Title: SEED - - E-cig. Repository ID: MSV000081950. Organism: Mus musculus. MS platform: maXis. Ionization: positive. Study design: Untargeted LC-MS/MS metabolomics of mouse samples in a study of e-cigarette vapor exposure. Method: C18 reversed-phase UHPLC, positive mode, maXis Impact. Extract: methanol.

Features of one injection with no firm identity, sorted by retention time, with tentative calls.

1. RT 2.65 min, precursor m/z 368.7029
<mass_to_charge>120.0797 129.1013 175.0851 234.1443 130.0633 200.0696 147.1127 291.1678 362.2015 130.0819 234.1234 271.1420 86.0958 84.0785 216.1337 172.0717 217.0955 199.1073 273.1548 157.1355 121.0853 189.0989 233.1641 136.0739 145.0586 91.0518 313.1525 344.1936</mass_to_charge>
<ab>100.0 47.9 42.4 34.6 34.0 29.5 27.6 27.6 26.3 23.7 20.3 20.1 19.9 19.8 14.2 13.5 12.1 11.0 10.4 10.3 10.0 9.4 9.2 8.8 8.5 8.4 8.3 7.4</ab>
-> Low-mass fragments fit 145.0586 C5H9N2O3+, 86.0958 C5H12N+. No formula scored well. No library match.

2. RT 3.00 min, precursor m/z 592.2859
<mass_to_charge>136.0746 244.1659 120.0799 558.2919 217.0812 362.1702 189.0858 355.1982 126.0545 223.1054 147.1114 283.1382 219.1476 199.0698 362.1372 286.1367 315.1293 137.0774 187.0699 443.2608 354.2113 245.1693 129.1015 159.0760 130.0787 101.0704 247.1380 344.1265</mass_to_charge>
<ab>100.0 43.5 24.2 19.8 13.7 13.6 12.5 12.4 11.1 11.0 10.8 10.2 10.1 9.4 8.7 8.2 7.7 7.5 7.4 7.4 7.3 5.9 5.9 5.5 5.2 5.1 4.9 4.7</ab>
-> Mass differences fit H2S to 558.2919. Low-mass fragments fit 147.1114 C6H15N2O2+, 120.0799 C8H10N+, 101.0704 C4H9N2O+. No formula scored well. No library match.

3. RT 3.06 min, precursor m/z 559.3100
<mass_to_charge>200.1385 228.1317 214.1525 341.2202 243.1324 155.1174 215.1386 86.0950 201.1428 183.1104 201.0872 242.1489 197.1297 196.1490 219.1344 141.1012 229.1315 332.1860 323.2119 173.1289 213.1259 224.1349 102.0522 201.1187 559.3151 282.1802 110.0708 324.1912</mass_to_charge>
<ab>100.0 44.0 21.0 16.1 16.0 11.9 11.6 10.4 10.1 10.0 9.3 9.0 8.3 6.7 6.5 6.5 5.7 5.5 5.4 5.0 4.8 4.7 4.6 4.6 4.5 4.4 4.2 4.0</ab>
<assignment>"C9H18N3O2+" "" "" "C21H29N2O2+" "" "C8H15N2O+" "C10H19N2O3+" "C5H12N+" "" "" "" "C11H20N3O3+" "C15H17+" "" "" "C7H13N2O+" "C14H17N2O+" "" "C21H27N2O+" "C8H17N2O2+" "C15H17O+" "C6H18N5O4+" "" "" "" "C14H24N3O3+" "C5H8N3+" ""</assignment>
-> Likely formula C24H42N6O9 ([M+H]+, ion C24H43N6O9+). Confidence 0.87.

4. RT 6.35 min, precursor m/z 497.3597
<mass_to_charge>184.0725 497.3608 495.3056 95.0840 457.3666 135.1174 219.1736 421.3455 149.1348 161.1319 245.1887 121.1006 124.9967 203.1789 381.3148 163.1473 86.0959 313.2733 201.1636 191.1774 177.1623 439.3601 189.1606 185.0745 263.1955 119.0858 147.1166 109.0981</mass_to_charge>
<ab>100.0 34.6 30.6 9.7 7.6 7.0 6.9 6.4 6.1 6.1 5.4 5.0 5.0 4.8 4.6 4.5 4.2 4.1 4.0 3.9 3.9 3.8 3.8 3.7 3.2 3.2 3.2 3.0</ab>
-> Low-mass fragments fit 161.1319 C12H17+, 135.1174 C10H15+, 121.1006 C9H13+. No formula scored well. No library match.

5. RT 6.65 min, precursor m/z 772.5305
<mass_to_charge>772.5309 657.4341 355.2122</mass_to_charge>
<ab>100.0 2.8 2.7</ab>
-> Likely formula C39H71N7O7 ([M+Na]+, ion C39H71N7NaO7+). This ion alone may not settle the call. Confidence 0.82.

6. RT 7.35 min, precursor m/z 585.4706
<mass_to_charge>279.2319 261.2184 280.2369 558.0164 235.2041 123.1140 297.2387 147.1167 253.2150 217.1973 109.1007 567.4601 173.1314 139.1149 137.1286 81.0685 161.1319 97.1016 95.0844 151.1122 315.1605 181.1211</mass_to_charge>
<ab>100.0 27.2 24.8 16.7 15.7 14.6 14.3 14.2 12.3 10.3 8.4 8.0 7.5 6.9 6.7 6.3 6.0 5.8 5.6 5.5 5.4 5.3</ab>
<assignment>"C18H31O2+" "C18H29O+" "" "" "C16H27O+" "" "C18H33O3+" "C11H15+" "C16H29O2+" "" "C8H13+" "C34H63O6+ (loss of H2O)" "C13H17+" "" "" "C6H9+" "C12H17+" "C7H13+" "C7H11+" "C10H15O+" "" "C11H17O2+"</assignment>
-> Tentative composition C34H65O7+.

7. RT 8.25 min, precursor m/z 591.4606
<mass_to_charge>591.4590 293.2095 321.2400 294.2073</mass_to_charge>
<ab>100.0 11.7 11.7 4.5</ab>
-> Tentative composition C34H64NaO6+. A better scan would help confirm this. Confidence 0.73.
